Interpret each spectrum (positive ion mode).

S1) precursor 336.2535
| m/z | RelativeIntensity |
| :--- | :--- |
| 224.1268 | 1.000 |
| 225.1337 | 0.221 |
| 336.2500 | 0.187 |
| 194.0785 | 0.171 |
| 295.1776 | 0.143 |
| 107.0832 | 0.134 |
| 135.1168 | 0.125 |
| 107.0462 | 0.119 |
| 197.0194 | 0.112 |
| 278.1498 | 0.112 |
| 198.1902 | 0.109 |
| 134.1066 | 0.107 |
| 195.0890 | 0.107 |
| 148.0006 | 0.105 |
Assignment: The ion is C20H34NO3+. Elutes at 510 s.

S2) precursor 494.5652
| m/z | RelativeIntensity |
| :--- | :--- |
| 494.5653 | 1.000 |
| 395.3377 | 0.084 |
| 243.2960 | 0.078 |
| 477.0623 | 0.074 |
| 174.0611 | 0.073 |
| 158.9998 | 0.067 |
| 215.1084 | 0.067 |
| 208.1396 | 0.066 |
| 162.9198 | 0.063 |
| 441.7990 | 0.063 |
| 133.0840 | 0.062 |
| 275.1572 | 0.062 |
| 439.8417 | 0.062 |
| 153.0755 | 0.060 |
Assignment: Tentative composition C34H72N+. This scan alone may not settle the call. Elutes at 516 s.

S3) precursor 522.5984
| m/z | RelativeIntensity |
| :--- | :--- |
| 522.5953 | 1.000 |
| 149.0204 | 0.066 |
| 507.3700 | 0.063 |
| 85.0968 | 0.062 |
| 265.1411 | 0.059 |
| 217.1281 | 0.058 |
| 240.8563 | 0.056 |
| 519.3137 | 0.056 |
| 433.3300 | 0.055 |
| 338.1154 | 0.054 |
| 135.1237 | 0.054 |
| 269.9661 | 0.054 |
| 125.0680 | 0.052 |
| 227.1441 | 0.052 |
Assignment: Tentative composition C36H76N+. Elutes at 529 s.

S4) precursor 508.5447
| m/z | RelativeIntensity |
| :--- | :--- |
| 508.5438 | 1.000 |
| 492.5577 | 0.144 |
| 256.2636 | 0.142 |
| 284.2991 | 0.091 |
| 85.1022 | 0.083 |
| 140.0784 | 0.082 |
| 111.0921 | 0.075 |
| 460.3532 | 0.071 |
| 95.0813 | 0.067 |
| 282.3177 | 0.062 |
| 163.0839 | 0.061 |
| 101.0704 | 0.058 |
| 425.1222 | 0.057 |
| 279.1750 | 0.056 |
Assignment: Tentative composition C34H70NO+. This scan alone may not settle the call. Elutes at 561 s.

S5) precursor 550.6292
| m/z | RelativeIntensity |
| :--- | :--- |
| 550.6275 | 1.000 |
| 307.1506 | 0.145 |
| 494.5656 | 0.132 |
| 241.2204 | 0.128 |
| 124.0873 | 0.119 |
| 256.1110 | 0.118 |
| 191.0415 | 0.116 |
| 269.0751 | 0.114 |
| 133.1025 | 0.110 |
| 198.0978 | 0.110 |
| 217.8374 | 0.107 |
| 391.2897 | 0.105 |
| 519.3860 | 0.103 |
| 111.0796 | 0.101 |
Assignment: Tentative composition C38H80N+. Elutes at 567 s.

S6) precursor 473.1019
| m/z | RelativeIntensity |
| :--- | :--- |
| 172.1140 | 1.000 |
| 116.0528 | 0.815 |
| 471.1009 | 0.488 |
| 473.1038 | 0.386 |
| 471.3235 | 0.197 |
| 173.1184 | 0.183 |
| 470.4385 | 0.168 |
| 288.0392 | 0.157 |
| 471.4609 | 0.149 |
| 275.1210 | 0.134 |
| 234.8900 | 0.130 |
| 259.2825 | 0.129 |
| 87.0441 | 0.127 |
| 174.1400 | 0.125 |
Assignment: Low-mass fragments fit 87.0441 C4H7O2+. Elutes at 576 s.

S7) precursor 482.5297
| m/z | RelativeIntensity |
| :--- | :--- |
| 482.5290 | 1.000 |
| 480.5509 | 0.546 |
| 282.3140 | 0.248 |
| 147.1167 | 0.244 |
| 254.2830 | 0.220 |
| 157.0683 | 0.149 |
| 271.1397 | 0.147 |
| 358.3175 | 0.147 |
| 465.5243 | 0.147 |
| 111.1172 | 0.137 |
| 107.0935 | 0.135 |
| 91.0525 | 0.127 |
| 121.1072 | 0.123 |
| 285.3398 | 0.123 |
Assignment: The ion is C32H68NO+. This scan alone may not settle the call. Much of the strong signal is not assigned to this ion. Elutes at 578 s.

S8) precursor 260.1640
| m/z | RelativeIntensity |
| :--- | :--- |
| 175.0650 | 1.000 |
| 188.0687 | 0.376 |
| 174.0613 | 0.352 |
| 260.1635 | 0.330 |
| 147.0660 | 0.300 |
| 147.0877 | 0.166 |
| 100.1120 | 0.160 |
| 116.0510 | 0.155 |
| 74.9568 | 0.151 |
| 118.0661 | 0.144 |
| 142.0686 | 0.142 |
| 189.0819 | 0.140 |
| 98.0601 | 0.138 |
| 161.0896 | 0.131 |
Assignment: The ion is C16H22NO2+. Much of the strong signal is not assigned to this ion. Elutes at 580 s.

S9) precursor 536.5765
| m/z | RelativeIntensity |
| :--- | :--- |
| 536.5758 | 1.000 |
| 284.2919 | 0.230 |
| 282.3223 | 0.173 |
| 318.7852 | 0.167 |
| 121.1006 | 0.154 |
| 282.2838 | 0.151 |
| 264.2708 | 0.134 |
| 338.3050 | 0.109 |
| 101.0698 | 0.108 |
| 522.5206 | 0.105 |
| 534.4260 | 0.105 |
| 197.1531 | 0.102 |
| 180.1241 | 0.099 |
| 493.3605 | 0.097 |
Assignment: Tentative composition C36H74NO+. Elutes at 580 s.

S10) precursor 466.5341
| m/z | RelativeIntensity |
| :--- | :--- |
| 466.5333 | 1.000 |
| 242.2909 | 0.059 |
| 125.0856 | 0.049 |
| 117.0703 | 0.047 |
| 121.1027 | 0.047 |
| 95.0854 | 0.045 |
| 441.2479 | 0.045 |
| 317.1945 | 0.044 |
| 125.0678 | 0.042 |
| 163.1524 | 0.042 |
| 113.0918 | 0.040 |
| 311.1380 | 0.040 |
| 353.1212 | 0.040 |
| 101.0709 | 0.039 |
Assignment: Tentative composition C32H68N+. This scan alone may not settle the call. Elutes at 593 s.

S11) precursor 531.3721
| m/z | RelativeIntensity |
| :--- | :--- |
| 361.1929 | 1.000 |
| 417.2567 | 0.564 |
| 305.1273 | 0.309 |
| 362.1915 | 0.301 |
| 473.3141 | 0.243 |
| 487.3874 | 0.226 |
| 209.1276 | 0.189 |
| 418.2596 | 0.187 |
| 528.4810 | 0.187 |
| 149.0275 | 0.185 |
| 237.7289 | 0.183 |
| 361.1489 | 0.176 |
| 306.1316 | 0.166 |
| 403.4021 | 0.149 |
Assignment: Not annotated. Elutes at 602 s.

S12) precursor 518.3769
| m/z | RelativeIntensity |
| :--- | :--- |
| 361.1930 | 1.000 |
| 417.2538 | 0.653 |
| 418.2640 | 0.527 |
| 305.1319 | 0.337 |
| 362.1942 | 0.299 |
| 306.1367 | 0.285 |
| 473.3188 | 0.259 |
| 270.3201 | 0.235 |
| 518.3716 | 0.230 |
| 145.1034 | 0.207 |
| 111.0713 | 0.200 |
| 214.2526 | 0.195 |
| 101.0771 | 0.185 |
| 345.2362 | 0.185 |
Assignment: Neutral losses: C2H7N to 473.3188. Elutes at 603 s.

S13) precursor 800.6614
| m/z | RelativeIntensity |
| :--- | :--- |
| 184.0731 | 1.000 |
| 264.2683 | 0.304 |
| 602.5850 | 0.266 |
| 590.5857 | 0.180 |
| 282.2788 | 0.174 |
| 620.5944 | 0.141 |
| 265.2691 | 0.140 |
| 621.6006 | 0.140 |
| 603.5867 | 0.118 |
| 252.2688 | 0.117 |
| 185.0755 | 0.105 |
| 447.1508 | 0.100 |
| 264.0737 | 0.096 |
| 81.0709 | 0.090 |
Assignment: Neutral losses: C6H12O6 to 620.5944. Low-mass fragments fit 81.0709 C6H9+. Elutes at 611 s.

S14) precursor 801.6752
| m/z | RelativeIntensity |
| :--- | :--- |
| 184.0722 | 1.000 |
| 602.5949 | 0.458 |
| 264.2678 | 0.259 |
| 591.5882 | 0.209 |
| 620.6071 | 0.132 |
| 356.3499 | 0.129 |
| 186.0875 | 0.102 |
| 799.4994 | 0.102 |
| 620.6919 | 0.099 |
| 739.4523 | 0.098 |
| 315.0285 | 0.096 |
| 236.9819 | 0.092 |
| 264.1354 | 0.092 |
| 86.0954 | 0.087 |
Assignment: Low-mass fragments fit 86.0954 C5H12N+. Elutes at 614 s.

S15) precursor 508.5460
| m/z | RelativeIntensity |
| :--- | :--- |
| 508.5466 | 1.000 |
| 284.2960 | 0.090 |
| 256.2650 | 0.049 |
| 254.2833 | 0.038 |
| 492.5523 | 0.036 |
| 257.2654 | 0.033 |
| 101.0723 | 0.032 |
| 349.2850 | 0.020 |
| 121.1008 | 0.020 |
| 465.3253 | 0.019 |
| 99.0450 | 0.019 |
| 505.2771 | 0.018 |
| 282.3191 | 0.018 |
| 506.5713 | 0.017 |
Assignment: Tentative composition C34H70NO+. Elutes at 616 s.

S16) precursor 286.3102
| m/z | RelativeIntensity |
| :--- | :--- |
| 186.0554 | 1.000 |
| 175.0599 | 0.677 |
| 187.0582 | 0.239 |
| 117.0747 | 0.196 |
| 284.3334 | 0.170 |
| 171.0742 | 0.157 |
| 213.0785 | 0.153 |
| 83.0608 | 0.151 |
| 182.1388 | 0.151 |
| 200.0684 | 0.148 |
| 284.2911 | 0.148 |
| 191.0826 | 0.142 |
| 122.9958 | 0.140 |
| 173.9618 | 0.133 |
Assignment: Tentative composition C18H40NO+. Much of the strong signal is not assigned to this ion. Elutes at 626 s.

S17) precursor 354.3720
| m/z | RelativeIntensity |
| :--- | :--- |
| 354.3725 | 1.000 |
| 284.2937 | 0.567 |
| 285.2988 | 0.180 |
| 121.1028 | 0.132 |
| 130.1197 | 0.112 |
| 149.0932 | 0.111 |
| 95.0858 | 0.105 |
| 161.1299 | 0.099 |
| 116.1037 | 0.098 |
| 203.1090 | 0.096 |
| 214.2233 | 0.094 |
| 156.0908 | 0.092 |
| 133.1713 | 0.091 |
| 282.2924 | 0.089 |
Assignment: The ion is C23H48NO+. This scan alone may not settle the call. Elutes at 627 s.

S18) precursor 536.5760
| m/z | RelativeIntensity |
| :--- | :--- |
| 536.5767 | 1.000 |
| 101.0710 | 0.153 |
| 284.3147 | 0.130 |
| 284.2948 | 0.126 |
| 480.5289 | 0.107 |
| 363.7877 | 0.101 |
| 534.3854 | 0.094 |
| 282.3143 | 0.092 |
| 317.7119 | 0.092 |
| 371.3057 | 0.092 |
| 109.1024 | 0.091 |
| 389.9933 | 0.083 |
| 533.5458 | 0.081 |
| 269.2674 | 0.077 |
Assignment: Tentative composition C36H74NO+. This scan alone may not settle the call. Elutes at 642 s.

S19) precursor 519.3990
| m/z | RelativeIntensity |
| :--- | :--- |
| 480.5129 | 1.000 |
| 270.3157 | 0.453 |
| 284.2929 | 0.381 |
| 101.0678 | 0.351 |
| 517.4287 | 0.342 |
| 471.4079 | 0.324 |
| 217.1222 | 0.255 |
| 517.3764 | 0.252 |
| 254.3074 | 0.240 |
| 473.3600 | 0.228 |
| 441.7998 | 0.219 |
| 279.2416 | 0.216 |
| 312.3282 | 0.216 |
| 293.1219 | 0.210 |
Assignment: Unassigned. Elutes at 642 s.

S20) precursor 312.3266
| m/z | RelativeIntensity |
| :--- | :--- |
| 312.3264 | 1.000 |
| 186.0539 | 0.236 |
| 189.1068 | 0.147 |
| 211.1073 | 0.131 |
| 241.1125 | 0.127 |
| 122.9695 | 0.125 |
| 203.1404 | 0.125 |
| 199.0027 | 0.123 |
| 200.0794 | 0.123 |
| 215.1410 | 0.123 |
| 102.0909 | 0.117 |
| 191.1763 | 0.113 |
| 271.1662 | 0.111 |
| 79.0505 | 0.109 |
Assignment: Tentative composition C20H42NO+. This scan alone may not settle the call. Much of the strong signal is not assigned to this ion. Elutes at 643 s.

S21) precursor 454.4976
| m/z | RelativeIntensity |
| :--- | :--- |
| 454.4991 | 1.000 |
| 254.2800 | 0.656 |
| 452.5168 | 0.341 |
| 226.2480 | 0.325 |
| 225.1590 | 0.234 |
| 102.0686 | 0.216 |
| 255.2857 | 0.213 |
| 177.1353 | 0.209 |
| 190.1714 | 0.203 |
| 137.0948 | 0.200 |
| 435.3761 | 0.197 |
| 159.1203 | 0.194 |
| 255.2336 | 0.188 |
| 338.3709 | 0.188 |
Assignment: Tentative composition C30H64NO+. This scan alone may not settle the call. Much of the strong signal is not assigned to this ion. Elutes at 645 s.

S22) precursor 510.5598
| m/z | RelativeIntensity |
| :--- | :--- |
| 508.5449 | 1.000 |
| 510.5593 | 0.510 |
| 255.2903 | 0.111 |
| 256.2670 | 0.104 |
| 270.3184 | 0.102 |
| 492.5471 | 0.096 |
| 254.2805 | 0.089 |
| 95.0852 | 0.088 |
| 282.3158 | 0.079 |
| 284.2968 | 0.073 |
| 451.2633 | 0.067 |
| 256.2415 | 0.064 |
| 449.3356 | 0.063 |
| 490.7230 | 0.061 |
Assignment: Tentative composition C34H72NO+. Elutes at 652 s.

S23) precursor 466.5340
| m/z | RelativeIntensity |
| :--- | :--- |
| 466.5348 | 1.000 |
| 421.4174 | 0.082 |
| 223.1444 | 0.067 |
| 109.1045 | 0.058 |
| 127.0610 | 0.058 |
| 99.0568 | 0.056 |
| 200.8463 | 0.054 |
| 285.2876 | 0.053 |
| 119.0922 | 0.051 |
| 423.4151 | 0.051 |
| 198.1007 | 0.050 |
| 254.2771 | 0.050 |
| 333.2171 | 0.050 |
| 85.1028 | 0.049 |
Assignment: Tentative composition C32H68N+. This scan alone may not settle the call. Elutes at 654 s.

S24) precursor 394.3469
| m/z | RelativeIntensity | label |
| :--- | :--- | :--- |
| 394.3475 | 1.000 | C28H44N+ precursor |
| 134.0965 | 0.381 | C9H12N+ |
| 323.2610 | 0.119 | C23H33N+• |
| 322.2510 | 0.081 | C23H32N+ (*C(C)(C)c1ccc(Nc2ccc(C(C)(C)CC(C)(C)C)cc2)cc1) |
| 392.3522 | 0.046 |  |
| 94.0626 | 0.043 |  |
| 109.1028 | 0.038 |  |
| 118.0770 | 0.037 |  |
| 324.2626 | 0.037 |  |
| 110.1055 | 0.035 |  |
| 111.0712 | 0.035 |  |
| 342.2436 | 0.035 |  |
| 315.2473 | 0.032 |  |
| 348.3344 | 0.032 |  |
Assignment: Likely DODPA, CC(C)(C)CC(C)(C)c1ccc(Nc2ccc(C(C)(C)CC(C)(C)C)cc2)cc1 (C28H43N, [M+H]+). Likely class: Benzene and substituted derivatives. Estimated probability 0.82. Elutes at 655 s.
Structure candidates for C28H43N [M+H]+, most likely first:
DODPA, CC(C)(C)CC(C)(C)c1ccc(Nc2ccc(C(C)(C)CC(C)(C)C)cc2)cc1, p=0.82
something else, p=0.18

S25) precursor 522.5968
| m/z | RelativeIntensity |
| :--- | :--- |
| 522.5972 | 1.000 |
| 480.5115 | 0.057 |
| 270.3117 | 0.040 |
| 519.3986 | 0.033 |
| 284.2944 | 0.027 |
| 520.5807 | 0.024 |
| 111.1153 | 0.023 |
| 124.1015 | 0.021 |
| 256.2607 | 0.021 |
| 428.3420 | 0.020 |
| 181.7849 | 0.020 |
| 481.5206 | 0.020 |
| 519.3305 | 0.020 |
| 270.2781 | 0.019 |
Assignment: Tentative composition C36H76N+. Elutes at 656 s.

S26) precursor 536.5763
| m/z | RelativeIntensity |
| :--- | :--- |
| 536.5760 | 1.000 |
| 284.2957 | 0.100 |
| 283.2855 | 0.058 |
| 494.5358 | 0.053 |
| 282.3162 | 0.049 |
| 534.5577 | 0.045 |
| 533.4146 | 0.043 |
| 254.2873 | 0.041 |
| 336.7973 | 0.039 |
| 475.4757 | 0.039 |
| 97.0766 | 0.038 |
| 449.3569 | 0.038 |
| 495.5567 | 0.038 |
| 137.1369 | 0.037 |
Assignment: Tentative composition C36H74NO+. Elutes at 671 s.

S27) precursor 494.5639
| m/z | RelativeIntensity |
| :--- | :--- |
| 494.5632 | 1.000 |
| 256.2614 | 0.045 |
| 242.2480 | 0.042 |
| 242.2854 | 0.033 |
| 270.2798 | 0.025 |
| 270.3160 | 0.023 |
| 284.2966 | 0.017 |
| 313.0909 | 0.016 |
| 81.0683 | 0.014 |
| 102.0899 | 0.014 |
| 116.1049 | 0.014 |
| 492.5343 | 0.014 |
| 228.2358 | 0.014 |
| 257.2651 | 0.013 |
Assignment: Tentative composition C34H72N+. This scan alone may not settle the call. Elutes at 673 s.

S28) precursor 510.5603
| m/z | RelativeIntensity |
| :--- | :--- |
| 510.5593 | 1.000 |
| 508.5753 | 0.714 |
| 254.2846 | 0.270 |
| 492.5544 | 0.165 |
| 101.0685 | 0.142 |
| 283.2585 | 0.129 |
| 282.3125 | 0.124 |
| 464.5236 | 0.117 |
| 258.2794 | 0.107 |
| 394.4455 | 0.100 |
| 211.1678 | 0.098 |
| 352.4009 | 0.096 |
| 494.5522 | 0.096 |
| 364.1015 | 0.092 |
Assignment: Tentative composition C34H72NO+. This scan alone may not settle the call. Elutes at 683 s.

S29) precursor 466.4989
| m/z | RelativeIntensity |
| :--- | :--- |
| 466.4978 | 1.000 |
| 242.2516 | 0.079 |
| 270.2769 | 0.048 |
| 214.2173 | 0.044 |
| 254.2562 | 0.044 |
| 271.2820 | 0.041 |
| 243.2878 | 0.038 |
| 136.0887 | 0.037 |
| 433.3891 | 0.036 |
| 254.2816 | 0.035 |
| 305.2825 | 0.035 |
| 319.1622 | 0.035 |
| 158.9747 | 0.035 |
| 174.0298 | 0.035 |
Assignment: Tentative composition C31H64NO+. This scan alone may not settle the call. Elutes at 687 s.

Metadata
Mass spectrometer: maXis
Sample metadata: blank or medium control
Dataset: Bicarbonate and Pseudomonas 3D
Repository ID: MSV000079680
